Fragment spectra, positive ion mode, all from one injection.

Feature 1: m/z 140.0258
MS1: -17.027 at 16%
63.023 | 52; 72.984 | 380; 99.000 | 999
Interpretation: Tentative composition C7H7ClN+. Estimated probability 0.64. RT 3.3 min. CE 53.
Peak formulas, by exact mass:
  63.023 C5H3+ (loss of C2H4ClN)
  72.984 C3H2Cl+ (loss of C4H5N)
  99.000 C5H4Cl+ (loss of C2H3N)

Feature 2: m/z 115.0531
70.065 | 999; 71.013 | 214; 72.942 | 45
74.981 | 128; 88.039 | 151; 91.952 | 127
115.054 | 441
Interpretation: Formula: undetermined. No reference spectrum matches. The spectrum may be mixed. RT 3.3 min. CE 53.

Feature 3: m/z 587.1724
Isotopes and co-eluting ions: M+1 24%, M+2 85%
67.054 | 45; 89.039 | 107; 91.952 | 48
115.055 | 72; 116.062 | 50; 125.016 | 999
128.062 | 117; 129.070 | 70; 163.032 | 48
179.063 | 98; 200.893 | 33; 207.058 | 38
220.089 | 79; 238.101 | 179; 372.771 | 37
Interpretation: Formula: undetermined. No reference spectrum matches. RT 3.3 min. CE 53.

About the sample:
Species: Rattus norvegicus
Acquired on: Thermo Q Exactive Orbitrap
Run details: health: control (group housed); dose: 15 mg/kg/day; material: serum; time: 3 weeks treatment; treatment: fluoxetine; chromatography: HILIC; SeQuant ZIC-HILIC (150 x 2.1mm,5um)
Title: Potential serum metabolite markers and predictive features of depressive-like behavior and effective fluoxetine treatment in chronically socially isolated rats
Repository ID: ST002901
